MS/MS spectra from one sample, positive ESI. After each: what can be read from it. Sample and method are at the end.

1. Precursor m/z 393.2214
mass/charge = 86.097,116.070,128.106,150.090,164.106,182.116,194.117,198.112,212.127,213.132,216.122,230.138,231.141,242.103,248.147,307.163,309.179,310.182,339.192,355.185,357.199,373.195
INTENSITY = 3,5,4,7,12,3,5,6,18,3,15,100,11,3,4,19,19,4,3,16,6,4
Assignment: Ion C17H33N2O8+, likely [M+H]+ of C17H32N2O8; structure open. Class: Carboxylic acids and derivatives. Observed at 0.9 min.
Peak assignments: 116.070 C5H10NO2+ | 128.106 C7H14NO+ | 150.090 C9H12NO+ | 164.106 C10H14NO+ | 194.117 C11H16NO2+ | 198.112 C10H16NO3+ | 212.127 C11H18NO3+ | 216.122 C10H18NO4+ | 230.138 C11H20NO4+

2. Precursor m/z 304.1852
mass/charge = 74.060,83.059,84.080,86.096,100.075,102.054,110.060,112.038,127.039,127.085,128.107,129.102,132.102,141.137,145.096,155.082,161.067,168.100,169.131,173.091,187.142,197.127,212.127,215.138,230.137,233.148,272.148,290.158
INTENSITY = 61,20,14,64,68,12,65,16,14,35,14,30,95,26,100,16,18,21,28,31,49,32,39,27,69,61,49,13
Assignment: Ion C13H26N3O5+, likely [M+H]+ of C13H25N3O5; structure open. This scan alone may not settle the call. Observed at 1.0 min.
Peak assignments: 74.060 C3H8NO+ | 83.059 C4H7N2+ | 84.080 C5H10N+ | 86.096 C5H12N+ | 100.075 C5H10NO+ | 102.054 C4H8NO2+ | 110.060 C6H8NO+ | 112.038 C5H6NO2+ | 127.039 C6H7O3+ | 128.107 C7H14NO+ | 129.102 C6H13N2O+ | 132.102 C6H14NO2+ | 145.096 C6H13N2O2+ | 155.082 C7H11N2O2+ | 173.091 C7H13N2O3+ | 197.127 C10H17N2O2+ | 212.127 C11H18NO3+ (C2H8N2O2 lost) | 215.138 C10H19N2O3+ (C3H7NO2 lost) | 230.137 C11H20NO4+ (C2H6N2O lost) | 233.148 C10H21N2O4+ (C3H5NO lost)
Chance of each structure for C13H25N3O5 [M+H]+: Ala-Thr-Leu, CC(C)CC(NC(=O)C(NC(=O)C(C)N)C(C)O)C(=O)O, p=11% | Ala-Thr-Ile, CCC(C)C(NC(=O)C(NC(=O)C(C)N)C(C)O)C(=O)O, p=4% | not listed, p=85%

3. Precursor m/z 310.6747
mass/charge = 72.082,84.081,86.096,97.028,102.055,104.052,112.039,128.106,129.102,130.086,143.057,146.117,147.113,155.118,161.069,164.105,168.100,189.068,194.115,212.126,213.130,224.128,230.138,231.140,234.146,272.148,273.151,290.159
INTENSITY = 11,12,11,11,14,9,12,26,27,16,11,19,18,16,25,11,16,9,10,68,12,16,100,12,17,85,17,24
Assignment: Fragments with one fitting formula: 102.055 C4H8NO2+, 86.096 C5H12N+, 84.081 C5H10N+, 72.082 C4H10N+. Formula: undetermined. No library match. Observed at 1.0 min.

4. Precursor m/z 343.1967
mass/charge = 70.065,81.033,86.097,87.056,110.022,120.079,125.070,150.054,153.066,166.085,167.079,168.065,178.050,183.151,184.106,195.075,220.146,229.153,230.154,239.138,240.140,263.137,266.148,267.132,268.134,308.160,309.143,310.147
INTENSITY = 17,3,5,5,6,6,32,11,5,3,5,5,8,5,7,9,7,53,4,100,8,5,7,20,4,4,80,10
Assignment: Tentative composition C15H27N4O5+. Observed at 1.0 min.
Peak assignments: 70.065 C4H8N+ | 86.097 C5H12N+ | 87.056 C3H7N2O+ | 125.070 C6H9N2O+ | 150.054 C8H8NO2+ | 153.066 C7H9N2O2+ | 168.065 C8H10NO3+ | 178.050 C9H8NO3+ | 183.151 C10H19N2O+ | 195.075 C9H11N2O3+ | 229.153 C11H21N2O3+ | 239.138 C12H19N2O3+ | 266.148 C13H20N3O3+ (C2H7NO2 lost) | 308.160 C15H22N3O4+ (H2O + NH3 lost)

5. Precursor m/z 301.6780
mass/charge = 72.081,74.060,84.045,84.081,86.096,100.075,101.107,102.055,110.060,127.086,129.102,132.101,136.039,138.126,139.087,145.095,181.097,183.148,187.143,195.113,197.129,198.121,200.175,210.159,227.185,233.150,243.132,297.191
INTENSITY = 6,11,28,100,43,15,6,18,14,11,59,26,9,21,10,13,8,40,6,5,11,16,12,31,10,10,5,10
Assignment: Fragments with one fitting formula: 101.107 C5H13N2+, 86.096 C5H12N+, 84.081 C5H10N+, 84.045 C4H6NO+, 74.060 C3H8NO+, 72.081 C4H10N+. Possible markers: 86.096 (leucine or isoleucine immonium), 84.081 (lysine or pipecolate immonium), 84.045 (glutamate or glutamine fragment). Formula: undetermined. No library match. Observed at 1.0 min.

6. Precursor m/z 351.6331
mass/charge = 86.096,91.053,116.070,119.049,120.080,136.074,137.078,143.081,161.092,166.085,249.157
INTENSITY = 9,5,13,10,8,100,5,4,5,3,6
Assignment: Fragments with one fitting formula: 116.070 C5H10NO2+, 86.096 C5H12N+. Formula: undetermined. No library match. Observed at 1.1 min.

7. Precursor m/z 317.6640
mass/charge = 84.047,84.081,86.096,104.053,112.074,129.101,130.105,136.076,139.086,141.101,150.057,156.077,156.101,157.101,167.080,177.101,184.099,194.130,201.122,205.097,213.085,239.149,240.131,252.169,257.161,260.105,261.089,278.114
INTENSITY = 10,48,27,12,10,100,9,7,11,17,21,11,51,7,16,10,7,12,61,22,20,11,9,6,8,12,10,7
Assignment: Fragments with one fitting formula: 86.096 C5H12N+, 84.081 C5H10N+. Possible markers: 86.096 (leucine or isoleucine immonium), 84.081 (lysine or pipecolate immonium). Formula: undetermined. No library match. Observed at 1.2 min.

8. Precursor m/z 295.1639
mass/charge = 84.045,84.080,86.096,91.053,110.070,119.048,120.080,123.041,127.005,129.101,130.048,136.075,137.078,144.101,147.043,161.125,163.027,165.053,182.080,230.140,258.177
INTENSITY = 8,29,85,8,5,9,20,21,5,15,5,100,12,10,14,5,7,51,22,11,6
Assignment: [M+H]+ of C15H22N2O4; a weak lead is H-Leu-Tyr-OH, CC(C)CC(N)C(=O)NC(Cc1ccc(O)cc1)C(=O)O or something close to it. Class: Carboxylic acids and derivatives. Observed at 1.2 min.
Peak assignments: 84.045 C4H6NO+ | 84.080 C5H10N+ | 86.096 C5H12N+ | 91.053 C7H7+ | 123.041 C2H7N2O4+ | 136.075 C8H10NO+ | 144.101 C7H14NO2+ | 230.140 C11H20NO4+ (C4H3N lost)
Chance of each structure for C15H22N2O4 [M+H]+: H-Leu-Tyr-OH, CC(C)CC(N)C(=O)NC(Cc1ccc(O)cc1)C(=O)O, p=56% | Ile-Tyr, CCC(C)C(N)C(=O)NC(Cc1ccc(O)cc1)C(=O)O, p=9% | not listed, p=35%

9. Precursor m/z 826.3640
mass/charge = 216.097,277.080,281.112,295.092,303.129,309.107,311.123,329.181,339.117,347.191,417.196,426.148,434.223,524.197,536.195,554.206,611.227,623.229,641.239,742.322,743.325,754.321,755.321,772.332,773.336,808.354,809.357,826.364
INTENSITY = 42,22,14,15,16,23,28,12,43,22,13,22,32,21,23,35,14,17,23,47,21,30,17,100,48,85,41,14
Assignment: Precursor loses H2O to 808.354, 3 H2O to 772.332. Formula: undetermined. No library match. Observed at 1.2 min.

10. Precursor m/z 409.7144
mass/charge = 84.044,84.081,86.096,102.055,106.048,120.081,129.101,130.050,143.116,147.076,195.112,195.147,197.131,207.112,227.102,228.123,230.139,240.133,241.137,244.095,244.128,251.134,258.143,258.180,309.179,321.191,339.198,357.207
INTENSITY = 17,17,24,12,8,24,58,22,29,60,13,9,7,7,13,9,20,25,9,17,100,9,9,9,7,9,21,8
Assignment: Fragments with one fitting formula: 147.076 C5H11N2O3+, 102.055 C4H8NO2+, 86.096 C5H12N+, 84.081 C5H10N+. Possible markers: 86.096 (leucine or isoleucine immonium), 84.081 (lysine or pipecolate immonium). Formula: undetermined. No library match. Observed at 1.3 min.

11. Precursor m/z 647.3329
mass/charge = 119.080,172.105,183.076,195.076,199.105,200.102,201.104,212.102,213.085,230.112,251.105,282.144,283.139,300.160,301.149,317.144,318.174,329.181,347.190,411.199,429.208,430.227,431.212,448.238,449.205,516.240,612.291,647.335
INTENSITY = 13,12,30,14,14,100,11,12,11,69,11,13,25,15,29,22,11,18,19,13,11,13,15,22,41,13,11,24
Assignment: Ion C26H47N8O11+, likely [M+H]+ of C26H46N8O11; structure open. This scan alone may not settle the call. Observed at 1.3 min.
Peak assignments: 449.205 C20H33O11+ | 516.240 C20H34N7O9+ | 647.335 C26H47N8O11+ precursor
Chance of each structure for C26H46N8O11 [M+H]+: CC(C)CC(NC(=O)C(CO)NC(=O)C(CCC(N)=O)NC(=O)C(NC(=O)C(CCC(N)=O)NC(=O)C(C)N)C(C)O)C(=O)O (in silico), p=14% | not listed, p=86%

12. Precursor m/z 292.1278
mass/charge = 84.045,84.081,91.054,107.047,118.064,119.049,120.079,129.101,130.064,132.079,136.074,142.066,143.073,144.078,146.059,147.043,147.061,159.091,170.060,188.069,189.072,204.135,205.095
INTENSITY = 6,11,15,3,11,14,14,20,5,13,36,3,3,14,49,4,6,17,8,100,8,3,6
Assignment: Ion formula C14H18N3O4+; adduct and structure open. Observed at 1.3 min.
Peak assignments: 84.045 C4H6NO+ | 84.081 C5H10N+ | 91.054 C7H7+ | 118.064 C8H8N+ | 119.049 C8H7O+ | 129.101 C6H13N2O+ | 136.074 C8H10NO+ | 159.091 C10H11N2+ | 170.060 C11H8NO+
Chance of each structure for C14H17N3O4 [M+H]+: NC(CO)C(=O)NC(Cc1c[nH]c2ccccc12)C(=O)O, p=30% | Trp-Ser, NC(Cc1c[nH]c2ccccc12)C(=O)NC(CO)C(=O)O, p=3% | not listed, p=67%

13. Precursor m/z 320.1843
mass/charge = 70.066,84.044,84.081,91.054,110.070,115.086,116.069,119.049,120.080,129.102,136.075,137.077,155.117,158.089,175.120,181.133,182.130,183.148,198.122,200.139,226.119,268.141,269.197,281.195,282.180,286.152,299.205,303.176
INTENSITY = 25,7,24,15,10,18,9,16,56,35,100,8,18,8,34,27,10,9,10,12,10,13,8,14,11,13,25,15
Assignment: Fragments with one fitting formula: 115.086 C5H11N2O+, 84.081 C5H10N+, 70.066 C4H8N+. Possible markers: 84.081 (lysine or pipecolate immonium), 70.066 (proline immonium). Formula: undetermined. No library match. Observed at 1.5 min.

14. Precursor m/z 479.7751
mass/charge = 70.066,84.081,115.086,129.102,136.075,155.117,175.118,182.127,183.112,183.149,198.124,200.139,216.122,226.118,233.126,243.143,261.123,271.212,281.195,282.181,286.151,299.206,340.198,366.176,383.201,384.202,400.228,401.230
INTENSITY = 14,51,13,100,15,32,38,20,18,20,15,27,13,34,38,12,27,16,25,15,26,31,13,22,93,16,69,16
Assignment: Fragments with one fitting formula: 115.086 C5H11N2O+, 84.081 C5H10N+, 70.066 C4H8N+. Possible markers: 84.081 (lysine or pipecolate immonium). Formula: undetermined. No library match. Observed at 1.5 min.

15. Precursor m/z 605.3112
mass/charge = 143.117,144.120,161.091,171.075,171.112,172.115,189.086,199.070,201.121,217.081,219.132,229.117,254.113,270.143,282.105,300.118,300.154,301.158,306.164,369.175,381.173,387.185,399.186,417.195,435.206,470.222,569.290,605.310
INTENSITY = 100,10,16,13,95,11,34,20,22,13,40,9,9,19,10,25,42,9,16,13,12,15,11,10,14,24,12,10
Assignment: Ion C25H45N6O11+, likely [M+H]+ of C25H44N6O11; structure open. Observed at 1.5 min.
Peak assignments: 254.113 C11H16N3O4+ | 300.118 C12H18N3O6+ | 306.164 C12H24N3O6+ | 569.290 C25H41N6O9+ (2 H2O lost) | 605.310 C25H45N6O11+ precursor

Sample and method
Sample origin: Mus musculus
Acquired on: impact
This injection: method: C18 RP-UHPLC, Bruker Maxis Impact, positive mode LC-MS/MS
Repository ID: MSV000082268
